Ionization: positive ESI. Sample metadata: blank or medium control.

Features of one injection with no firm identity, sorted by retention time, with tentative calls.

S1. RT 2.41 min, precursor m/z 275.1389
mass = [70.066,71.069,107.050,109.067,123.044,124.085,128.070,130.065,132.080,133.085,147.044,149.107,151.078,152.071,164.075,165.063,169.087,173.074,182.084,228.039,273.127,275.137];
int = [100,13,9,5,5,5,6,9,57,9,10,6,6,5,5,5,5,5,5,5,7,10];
ion = ["C4H8N+","","C7H7O+","","C7H7O2+","","C6H10NO2+","C9H8N+","C9H10N+","","C9H7O2+","C9H13N2+","","C8H10NO2+","","","C9H13O3+","","","","","C15H19N2O3+ (precursor)"]
Best ion formula, uncertain: C15H19N2O3+.

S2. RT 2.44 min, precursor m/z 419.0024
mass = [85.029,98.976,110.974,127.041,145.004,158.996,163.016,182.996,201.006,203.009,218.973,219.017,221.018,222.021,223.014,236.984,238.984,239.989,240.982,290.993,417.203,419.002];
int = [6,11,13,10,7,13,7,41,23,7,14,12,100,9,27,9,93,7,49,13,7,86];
ion = ["C4H5O2+","C2H5Cl2+","","","","","","","","","","","C6H11ClNaO5+","","","","C6H10Cl2NaO4+","","C11H7Cl2O2+","C9H14Cl3O4+","","C12H19Cl3NaO8+ (precursor)"]
Likely Sucralose, OCC1OC(OC2(CCl)OC(CCl)C(O)C2O)C(O)C(O)C1Cl or a close isomer (C12H19Cl3O8, [M+Na]+). Class: Organooxygen compounds.
Candidates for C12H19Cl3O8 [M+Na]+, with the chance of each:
- Sucralose, OCC1OC(OC2(CCl)OC(CCl)C(O)C2O)C(O)C(O)C1Cl 0.31
- OC1C(CCl)OC(OC2(CCl)OC(CCl)C(O)C2O)C(O)C1O 0.18
- OCC1OC(CCl)(OC2OC(CCl)C(Cl)C(O)C2O)C(O)C1O 0.12
- OCC1(OC2OC(CCl)C(Cl)C(O)C2O)OC(CCl)C(O)C1O 0.11
- CC1(OC2OC(CO)C(Cl)C(O)C2O)OC(C(Cl)Cl)C(O)C1O 0.08
- none of these 0.20

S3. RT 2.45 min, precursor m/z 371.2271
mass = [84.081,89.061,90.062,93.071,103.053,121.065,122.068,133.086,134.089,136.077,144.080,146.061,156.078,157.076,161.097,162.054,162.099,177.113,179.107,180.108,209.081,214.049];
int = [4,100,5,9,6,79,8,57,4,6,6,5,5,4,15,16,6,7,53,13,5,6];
ion = ["","C4H9O2+","","C7H9+","C8H7+","C8H9O+","","C6H13O3+","","","","","","","C11H13O+","","","C8H17O4+","C11H15O2+","","",""]
[M+H]+ of C16H34O9; best candidate, uncertain: Octaethylene glycol, OCCOCCOCCOCCOCCOCCOCCOCCO.
Candidates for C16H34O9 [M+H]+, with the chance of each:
- Octaethylene glycol, OCCOCCOCCOCCOCCOCCOCCOCCO 0.67
- none of these 0.33

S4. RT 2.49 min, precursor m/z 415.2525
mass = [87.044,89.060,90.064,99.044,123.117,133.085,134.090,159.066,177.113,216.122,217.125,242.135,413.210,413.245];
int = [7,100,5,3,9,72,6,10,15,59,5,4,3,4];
ion = ["C4H7O2+","C4H9O2+ (*CCOCCO)","","","C9H15+","C6H13O3+ (*CCOCCOCCO)","","C7H11O4+","C8H17O4+ (*CCOCCOCCOCCO)","","","","",""]
Likely Nonaethylene glycol, OCCOCCOCCOCCOCCOCCOCCOCCOCCO (C18H38O10, [M+H]+).
Candidates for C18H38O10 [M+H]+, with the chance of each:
- Nonaethylene glycol, OCCOCCOCCOCCOCCOCCOCCOCCOCCO 0.85
- none of these 0.15

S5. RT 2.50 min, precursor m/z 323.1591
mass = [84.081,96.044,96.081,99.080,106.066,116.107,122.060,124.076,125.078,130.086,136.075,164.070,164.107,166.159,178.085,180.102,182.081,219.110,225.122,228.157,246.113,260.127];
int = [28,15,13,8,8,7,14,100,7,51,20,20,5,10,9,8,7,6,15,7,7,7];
ion = ["C5H10N+","C5H6NO+","C6H10N+","C6H11O+","C7H8N+","C6H14NO+","C7H8NO+","C7H10NO+","","C6H12NO2+","C8H10NO+","C9H10NO2+","C10H14NO+","C11H20N+","C10H12NO2+","C10H14NO2+","C9H12NO3+","","C11H17N2O3+","","C14H16NO3+","C15H18NO3+"]
Ion formula C16H23N2O5+; adduct and structure open. A better scan would help confirm this.

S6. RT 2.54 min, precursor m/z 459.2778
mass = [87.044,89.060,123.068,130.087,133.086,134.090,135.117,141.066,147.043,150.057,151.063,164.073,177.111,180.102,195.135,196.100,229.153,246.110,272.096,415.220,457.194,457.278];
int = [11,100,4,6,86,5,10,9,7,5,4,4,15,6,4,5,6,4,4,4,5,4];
ion = ["C4H7O2+","C4H9O2+ (*CCOCCO)","","","C6H13O3+ (*CCOCCOCCO)","","C10H15+","","C9H7O2+","","","","C8H17O4+ (*CCOCCOCCOCCO)","","","","","","","","",""]
Likely decaethylene glycol, OCCOCCOCCOCCOCCOCCOCCOCCOCCOCCO (C20H42O11, [M+H]+). Class: Organooxygen compounds.
Candidates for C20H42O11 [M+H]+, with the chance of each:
- decaethylene glycol, OCCOCCOCCOCCOCCOCCOCCOCCOCCOCCO 0.81
- none of these 0.19

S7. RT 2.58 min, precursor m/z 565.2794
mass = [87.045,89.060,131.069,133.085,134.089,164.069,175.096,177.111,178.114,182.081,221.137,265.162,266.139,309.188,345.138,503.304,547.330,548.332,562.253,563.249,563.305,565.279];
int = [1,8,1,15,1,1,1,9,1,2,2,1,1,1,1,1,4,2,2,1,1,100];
ion = ["C4H7O2+","C4H9O2+","C6H11O3+","C6H13O3+","","","C8H15O4+","C8H17O4+","","","C10H21O5+","","","","","","","","","","","C24H46NaO13+ (precursor)"]
Best ion formula, uncertain: C24H46NaO13+. This ion alone may not settle the call.

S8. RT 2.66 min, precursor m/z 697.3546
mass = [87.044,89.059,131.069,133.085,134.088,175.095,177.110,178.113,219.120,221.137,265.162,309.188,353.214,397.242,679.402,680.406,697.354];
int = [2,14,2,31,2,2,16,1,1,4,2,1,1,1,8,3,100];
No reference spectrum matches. Formula: undetermined. Low-mass fragments fit 89.059 C4H9O2+, 87.044 C4H7O2+. Commonly read as 89.059 (polyethylene glycol unit), though other structures fit.

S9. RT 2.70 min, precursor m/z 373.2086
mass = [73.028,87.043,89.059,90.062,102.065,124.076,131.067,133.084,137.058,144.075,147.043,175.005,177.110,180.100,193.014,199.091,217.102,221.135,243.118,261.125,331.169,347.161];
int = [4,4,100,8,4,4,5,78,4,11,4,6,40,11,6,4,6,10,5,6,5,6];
Probably not a sample metabolite as such: magnesium adduct ion, MgC17H35NO4S+.

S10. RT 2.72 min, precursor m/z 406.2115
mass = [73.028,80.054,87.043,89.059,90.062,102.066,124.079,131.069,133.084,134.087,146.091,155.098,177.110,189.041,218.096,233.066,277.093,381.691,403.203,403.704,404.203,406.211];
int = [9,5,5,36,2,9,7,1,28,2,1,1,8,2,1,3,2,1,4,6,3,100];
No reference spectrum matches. Formula: undetermined. Low-mass fragments fit 89.059 C4H9O2+, 87.043 C4H7O2+, 73.028 C3H5O2+. Commonly read as 89.059 (polyethylene glycol unit), though other structures fit.

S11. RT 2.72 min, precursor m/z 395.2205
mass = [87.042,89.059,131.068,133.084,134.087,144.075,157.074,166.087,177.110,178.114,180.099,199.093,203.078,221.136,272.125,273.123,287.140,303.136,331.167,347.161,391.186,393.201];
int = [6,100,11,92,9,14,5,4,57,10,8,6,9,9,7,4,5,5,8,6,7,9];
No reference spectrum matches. Formula: undetermined. Low-mass fragments fit 144.075 C5H10N3O2+, 89.059 C4H9O2+. Commonly read as 89.059 (polyethylene glycol unit), though other structures fit.

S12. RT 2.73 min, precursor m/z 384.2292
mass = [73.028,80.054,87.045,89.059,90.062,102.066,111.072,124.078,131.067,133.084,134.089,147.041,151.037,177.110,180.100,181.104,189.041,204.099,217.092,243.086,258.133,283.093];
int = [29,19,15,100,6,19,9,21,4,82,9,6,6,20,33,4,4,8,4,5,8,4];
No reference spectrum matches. Formula: undetermined. Low-mass fragments fit 89.059 C4H9O2+, 87.045 C4H7O2+, 73.028 C3H5O2+. Commonly read as 89.059 (polyethylene glycol unit), though other structures fit.

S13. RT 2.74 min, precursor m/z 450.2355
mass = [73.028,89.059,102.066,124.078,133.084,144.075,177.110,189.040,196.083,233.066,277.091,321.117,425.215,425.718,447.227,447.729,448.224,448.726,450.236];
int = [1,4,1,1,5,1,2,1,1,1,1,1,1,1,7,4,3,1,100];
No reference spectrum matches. Formula: undetermined. Low-mass fragments fit 89.059 C4H9O2+, 73.028 C3H5O2+. Commonly read as 89.059 (polyethylene glycol unit), though other structures fit.

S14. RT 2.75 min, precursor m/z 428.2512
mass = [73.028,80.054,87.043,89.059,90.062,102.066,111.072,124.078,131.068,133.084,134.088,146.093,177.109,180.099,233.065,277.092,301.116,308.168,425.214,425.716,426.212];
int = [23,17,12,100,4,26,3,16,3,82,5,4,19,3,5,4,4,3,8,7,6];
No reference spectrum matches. Formula: undetermined. Low-mass fragments fit 89.059 C4H9O2+, 87.043 C4H7O2+, 73.028 C3H5O2+. Commonly read as 89.059 (polyethylene glycol unit), though other structures fit.

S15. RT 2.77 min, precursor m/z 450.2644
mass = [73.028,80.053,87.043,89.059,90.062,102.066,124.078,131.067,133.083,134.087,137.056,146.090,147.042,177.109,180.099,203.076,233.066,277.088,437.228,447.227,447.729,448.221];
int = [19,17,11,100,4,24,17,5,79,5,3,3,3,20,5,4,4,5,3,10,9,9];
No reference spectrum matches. Formula: undetermined. Low-mass fragments fit 89.059 C4H9O2+, 87.043 C4H7O2+, 73.028 C3H5O2+. Commonly read as 89.059 (polyethylene glycol unit), though other structures fit.

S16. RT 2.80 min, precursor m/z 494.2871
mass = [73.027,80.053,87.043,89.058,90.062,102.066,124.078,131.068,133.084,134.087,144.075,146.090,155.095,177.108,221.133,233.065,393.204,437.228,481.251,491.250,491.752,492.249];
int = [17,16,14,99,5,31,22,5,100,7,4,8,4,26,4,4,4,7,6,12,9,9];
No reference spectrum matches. Formula: undetermined. Low-mass fragments fit 89.058 C4H9O2+, 73.027 C3H5O2+. Commonly read as 89.058 (polyethylene glycol unit), though other structures fit.

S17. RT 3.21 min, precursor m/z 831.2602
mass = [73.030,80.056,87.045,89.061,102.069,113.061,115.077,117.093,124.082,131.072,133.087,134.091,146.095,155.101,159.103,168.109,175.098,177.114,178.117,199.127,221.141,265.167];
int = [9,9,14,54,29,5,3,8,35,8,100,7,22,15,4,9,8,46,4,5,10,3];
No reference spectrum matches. Formula: undetermined. Low-mass fragments fit 89.061 C4H9O2+, 87.045 C4H7O2+, 73.030 C3H5O2+. Commonly read as 89.061 (polyethylene glycol unit), though other structures fit.

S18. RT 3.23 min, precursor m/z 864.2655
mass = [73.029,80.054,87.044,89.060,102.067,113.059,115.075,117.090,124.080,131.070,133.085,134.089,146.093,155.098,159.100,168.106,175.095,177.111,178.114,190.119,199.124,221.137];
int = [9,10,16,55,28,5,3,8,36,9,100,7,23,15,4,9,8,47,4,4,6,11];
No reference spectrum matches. Formula: undetermined. Low-mass fragments fit 89.060 C4H9O2+, 87.044 C4H7O2+, 73.029 C3H5O2+. Commonly read as 89.060 (polyethylene glycol unit), though other structures fit.

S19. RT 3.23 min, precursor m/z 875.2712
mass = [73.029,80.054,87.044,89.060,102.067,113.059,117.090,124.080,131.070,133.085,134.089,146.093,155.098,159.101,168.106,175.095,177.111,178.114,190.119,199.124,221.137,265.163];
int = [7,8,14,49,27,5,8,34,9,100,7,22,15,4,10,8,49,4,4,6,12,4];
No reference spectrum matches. Formula: undetermined. Low-mass fragments fit 89.060 C4H9O2+, 87.044 C4H7O2+, 73.029 C3H5O2+. Commonly read as 89.060 (polyethylene glycol unit), though other structures fit.

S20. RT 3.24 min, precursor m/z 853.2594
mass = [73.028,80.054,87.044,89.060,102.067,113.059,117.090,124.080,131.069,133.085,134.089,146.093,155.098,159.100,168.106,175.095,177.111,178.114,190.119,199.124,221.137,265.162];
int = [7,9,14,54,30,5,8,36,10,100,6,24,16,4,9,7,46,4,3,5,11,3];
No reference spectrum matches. Formula: undetermined. Low-mass fragments fit 89.060 C4H9O2+, 87.044 C4H7O2+, 73.028 C3H5O2+. Commonly read as 89.060 (polyethylene glycol unit), though other structures fit.

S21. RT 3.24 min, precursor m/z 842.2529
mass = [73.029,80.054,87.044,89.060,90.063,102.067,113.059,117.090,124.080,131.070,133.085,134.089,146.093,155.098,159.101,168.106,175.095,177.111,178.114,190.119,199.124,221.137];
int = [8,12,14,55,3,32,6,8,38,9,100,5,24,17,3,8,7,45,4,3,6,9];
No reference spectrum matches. Formula: undetermined. Low-mass fragments fit 89.060 C4H9O2+, 87.044 C4H7O2+, 73.029 C3H5O2+. Commonly read as 89.060 (polyethylene glycol unit), though other structures fit.

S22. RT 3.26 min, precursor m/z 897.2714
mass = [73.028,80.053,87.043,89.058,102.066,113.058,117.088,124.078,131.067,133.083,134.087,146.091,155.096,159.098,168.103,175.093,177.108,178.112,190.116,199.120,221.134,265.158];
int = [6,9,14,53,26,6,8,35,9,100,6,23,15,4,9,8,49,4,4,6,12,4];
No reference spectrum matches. Formula: undetermined. Low-mass fragments fit 168.103 C9H14NO2+, 73.028 C3H5O2+.
